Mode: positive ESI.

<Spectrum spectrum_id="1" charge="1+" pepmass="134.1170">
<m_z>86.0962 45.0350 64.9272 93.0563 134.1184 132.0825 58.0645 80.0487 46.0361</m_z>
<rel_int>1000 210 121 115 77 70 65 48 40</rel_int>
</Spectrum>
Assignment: Ion formula C6H16NO2+; adduct and structure open. Likely class: Organonitrogen compounds. This scan alone may not settle the call. tR 143.1 min.
Annotated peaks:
58.0645 = C3H8N+ (loss of C3H8O2)
86.0962 = C5H12N+ (loss of CH4O2)
134.1184 = precursor

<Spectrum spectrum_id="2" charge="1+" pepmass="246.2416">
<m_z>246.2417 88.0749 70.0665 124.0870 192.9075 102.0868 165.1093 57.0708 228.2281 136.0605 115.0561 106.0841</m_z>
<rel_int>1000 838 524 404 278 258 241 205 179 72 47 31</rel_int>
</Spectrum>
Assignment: Fragments with one fitting formula: 88.0749 C4H10NO+. tR 143.2 min.

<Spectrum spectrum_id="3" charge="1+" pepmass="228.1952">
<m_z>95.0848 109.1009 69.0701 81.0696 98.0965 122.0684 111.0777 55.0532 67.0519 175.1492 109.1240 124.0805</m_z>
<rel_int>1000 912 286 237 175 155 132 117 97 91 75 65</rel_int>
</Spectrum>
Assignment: Likely formula C13H22O2 ([M+NH4]+, ion C13H26NO2+). tR 143.3 min.
Possible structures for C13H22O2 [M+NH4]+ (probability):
1,5-Dimethyl-1-vinylhex-4-enyl propionate, C=CC(C)(CCC=C(C)C)OC(=O)CC 7%
2-(2,2-dimethyl-6-methylidenecyclohexyl)ethyl acetate, C=C1CCCC(C)(C)C1CCOC(C)=O 4%
other 89%
Annotated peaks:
55.0532 = C4H7+ (loss of C9H19NO2)
69.0701 = C5H9+ (loss of C8H17NO2)
81.0696 = C6H9+ (loss of C7H17NO2)
95.0848 = C7H11+ (loss of C6H15NO2)
109.1009 = C8H13+ (loss of C5H13NO2)
175.1492 = C13H19+ (loss of 2 H2O + NH3)

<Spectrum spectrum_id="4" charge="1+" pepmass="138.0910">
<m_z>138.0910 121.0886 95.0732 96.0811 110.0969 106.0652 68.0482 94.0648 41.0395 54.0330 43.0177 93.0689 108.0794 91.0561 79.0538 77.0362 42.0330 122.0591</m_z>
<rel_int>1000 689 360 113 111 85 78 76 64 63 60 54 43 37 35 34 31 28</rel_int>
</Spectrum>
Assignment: Likely formula C8H11NO ([M+H]+, ion C8H12NO+). tR 143.3 min.
Possible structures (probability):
2,4,6-Trimethylpyridine 1-oxide, Cc1cc(C)[n+]([O-])c(C)c1 as [M+H]+ 25%
1-hydroxy-2,4,5-trimethylpyridin-1-ium, Cc1cc(C)[n+](O)cc1C as [M]+ 13%
1-hydroxy-2,3,6-trimethylpyridin-1-ium, Cc1ccc(C)[n+](O)c1C as [M]+ 9%
1-hydroxy-2,3,4-trimethylpyridin-1-ium, Cc1cc[n+](O)c(C)c1C as [M]+ 7%
2,3,5-trimethyl-1-oxidopyridin-1-ium, Cc1cc(C)c(C)[n+]([O-])c1 as [M+H]+ 4%
other 42%
Annotated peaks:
41.0395 = C3H5+ (loss of C5H7NO)
42.0330 = C2H4N+ (loss of C6H8O)
43.0177 = C2H3O+ (loss of C6H9N)
54.0330 = C3H4N+ (loss of C5H8O)
68.0482 = C4H6N+ (loss of C4H6O)
79.0538 = C6H7+ (loss of C2H5NO)
93.0689 = C7H9+ (loss of CH3NO)
94.0648 = C6H8N+ (loss of C2H4O)
96.0811 = C6H10N+ (loss of C2H2O)
106.0652 = C7H8N+ (loss of CH4O)
108.0794 = C7H10N+ (loss of CH2O)
110.0969 = C7H12N+ (loss of CO)
121.0886 = C8H11N+•
138.0910 = precursor

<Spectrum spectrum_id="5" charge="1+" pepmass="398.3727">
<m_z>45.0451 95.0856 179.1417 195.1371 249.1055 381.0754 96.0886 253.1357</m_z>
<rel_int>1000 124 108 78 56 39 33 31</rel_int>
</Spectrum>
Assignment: Tentative formulas, best first: C23H48N3O2+ (score 0.44, explains 64%). Fragments with one fitting formula: 95.0856 C7H11+. tR 143.4 min.

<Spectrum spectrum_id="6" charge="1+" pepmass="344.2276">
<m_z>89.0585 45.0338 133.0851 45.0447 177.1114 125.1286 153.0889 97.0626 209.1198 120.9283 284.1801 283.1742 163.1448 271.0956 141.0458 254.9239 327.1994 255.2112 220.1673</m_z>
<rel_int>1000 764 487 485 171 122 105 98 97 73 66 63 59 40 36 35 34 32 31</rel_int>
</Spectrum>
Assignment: Ion formula probably C14H34NO8+. Another ion of the same compound would help confirm this. tR 143.6 min.
Annotated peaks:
45.0338 = C2H5O+
89.0585 = C4H9O2+
133.0851 = C6H13O3+
177.1114 = C8H17O4+ (loss of C6H17NO4)
283.1742 = C12H27O7+ (loss of C2H7NO)

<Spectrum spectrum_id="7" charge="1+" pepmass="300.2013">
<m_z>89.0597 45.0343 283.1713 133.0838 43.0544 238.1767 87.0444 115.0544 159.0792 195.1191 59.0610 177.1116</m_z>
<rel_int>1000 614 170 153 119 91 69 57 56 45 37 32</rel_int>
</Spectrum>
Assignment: [M+NH4]+ of C12H26O7, probably Hexaethylene glycol, OCCOCCOCCOCCOCCOCCO. tR 143.7 min.
Possible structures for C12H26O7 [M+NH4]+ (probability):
Hexaethylene glycol, OCCOCCOCCOCCOCCOCCO 88%
other 12%
Annotated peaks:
43.0544 = C3H7+
45.0343 = C2H5O+
87.0444 = C4H7O2+
89.0597 = C4H9O2+
115.0544 = C9H7+ (loss of C3H23NO7)
159.0792 = C11H11O+ (loss of CH19NO6)

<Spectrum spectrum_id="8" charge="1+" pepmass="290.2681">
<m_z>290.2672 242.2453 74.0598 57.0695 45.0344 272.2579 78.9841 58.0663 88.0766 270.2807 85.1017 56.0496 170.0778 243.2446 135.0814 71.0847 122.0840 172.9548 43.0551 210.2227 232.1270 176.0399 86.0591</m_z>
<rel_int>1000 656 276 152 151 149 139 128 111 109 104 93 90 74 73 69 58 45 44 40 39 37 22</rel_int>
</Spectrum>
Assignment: Ion formula C16H36NO3+; adduct and structure open. tR 143.7 min.
Possible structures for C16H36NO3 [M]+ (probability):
dodecyl-hydroxy-bis(2-hydroxyethyl)azanium, CCCCCCCCCCCC[N+](O)(CCO)CCO 30%
CCCCCCCCCCCC[N+](CO)(CO)CCO (in silico) 8%
other 62%
Annotated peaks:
43.0551 = C3H7+
45.0344 = C2H5O+
56.0496 = C3H6N+
57.0695 = C4H9+
58.0663 = C3H8N+
71.0847 = C5H11+
74.0598 = C3H8NO+
85.1017 = C6H13+
88.0766 = C4H10NO+
210.2227 = C14H28N+ (loss of C2H8O3)
272.2579 = C16H34NO2+ (loss of H2O)
290.2672 = precursor

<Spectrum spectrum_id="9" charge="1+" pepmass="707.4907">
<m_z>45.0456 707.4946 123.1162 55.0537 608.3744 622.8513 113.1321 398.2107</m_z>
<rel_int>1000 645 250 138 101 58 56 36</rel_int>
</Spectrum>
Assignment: Fragments with one fitting formula: 113.1321 C8H17+, 55.0537 C4H7+. tR 143.7 min.

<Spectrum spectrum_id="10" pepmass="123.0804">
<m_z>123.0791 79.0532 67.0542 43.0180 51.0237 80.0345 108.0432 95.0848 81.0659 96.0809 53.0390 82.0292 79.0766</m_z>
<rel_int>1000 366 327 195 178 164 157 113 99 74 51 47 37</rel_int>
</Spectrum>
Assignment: Likely formula C8H10O ([M+H]+, ion C8H11O+). tR 143.8 min.
Annotated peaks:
43.0180 = C2H3O+ (loss of C6H8)
51.0237 = C4H3+ (loss of C4H8O)
53.0390 = C4H5+ (loss of C4H6O)
67.0542 = C5H7+ (loss of C3H4O)
79.0532 = C6H7+ (loss of C2H4O)
95.0848 = C7H11+ (loss of CO)
123.0791 = precursor

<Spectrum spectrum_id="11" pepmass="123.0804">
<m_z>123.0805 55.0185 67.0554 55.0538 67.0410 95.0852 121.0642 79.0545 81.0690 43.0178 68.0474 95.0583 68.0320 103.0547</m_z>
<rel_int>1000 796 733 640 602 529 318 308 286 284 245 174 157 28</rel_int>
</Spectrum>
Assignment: Likely formula C8H10O ([M+H]+, ion C8H11O+). tR 144.2 min.
Annotated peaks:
43.0178 = C2H3O+ (loss of C6H8)
55.0185 = C3H3O+ (loss of C5H8)
55.0538 = C4H7+ (loss of C4H4O)
67.0554 = C5H7+ (loss of C3H4O)
79.0545 = C6H7+ (loss of C2H4O)
81.0690 = C6H9+ (loss of C2H2O)
95.0852 = C7H11+ (loss of CO)
123.0805 = precursor

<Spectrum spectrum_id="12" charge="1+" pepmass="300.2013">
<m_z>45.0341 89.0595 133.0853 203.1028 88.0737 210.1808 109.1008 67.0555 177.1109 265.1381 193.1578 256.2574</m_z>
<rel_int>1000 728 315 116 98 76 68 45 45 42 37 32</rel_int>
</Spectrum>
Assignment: [M+NH4]+ of C12H26O7, probably Hexaethylene glycol, OCCOCCOCCOCCOCCOCCO. tR 144.2 min.
Possible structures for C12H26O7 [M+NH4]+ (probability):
Hexaethylene glycol, OCCOCCOCCOCCOCCOCCO 89%
other 11%
Annotated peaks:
45.0341 = C2H5O+
89.0595 = C4H9O2+
109.1008 = C8H13+ (loss of C4H17NO7)
133.0853 = C6H13O3+ (loss of C6H17NO4)

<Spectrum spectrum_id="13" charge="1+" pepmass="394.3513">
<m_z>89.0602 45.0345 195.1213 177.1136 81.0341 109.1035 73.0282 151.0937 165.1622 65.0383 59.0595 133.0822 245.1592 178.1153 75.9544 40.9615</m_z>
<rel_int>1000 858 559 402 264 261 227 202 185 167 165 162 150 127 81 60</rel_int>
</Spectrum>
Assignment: Fragments with one fitting formula: 89.0602 C4H9O2+, 81.0341 C5H5O+, 73.0282 C3H5O2+, 65.0383 C5H5+, 59.0595 C2H7N2+, 45.0345 C2H5O+. Often a marker: 89.0602 (polyethylene glycol unit); isomers are possible. tR 144.2 min.

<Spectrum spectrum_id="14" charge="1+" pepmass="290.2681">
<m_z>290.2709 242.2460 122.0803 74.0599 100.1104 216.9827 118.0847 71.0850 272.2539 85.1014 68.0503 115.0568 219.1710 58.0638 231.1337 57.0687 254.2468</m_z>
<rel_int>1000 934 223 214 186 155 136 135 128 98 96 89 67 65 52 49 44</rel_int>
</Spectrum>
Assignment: [M+H]+ of C16H35NO3; a weak lead is N,N-bis(2-hydroxyethyl)dodecan-1-amine oxide, CCCCCCCCCCCC[N+]([O-])(CCO)CCO or something close to it. Likely class: Organonitrogen compounds. tR 144.2 min.
Possible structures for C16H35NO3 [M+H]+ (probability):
N,N-bis(2-hydroxyethyl)dodecan-1-amine oxide, CCCCCCCCCCCC[N+]([O-])(CCO)CCO 59%
other 41%
Annotated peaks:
57.0687 = C4H9+
58.0638 = C3H8N+
68.0503 = C4H6N+
71.0850 = C5H11+
74.0599 = C3H8NO+
85.1014 = C6H13+
122.0803 = C4H12NO3+ (loss of C12H24)
242.2460 = C15H32NO+ (loss of CH4O2)
254.2468 = C16H32NO+ (loss of 2 H2O)
290.2709 = precursor

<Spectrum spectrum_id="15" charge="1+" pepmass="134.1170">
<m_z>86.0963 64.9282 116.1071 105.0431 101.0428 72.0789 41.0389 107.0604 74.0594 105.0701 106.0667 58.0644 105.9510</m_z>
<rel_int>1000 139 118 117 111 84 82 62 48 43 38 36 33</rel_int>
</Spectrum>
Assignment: Likely formula C6H15NO2 ([M+H]+, ion C6H16NO2+). This scan alone may not settle the call. tR 144.3 min.
Annotated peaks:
41.0389 = C3H5+ (loss of C3H11NO2)
74.0594 = C3H8NO+ (loss of C3H8O)
86.0963 = C5H12N+ (loss of CH4O2)
116.1071 = C6H14NO+ (loss of H2O)

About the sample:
Organism or sample type: Homo sapiens
Instrument: 6545 Q-TOF LC/MS
Dataset: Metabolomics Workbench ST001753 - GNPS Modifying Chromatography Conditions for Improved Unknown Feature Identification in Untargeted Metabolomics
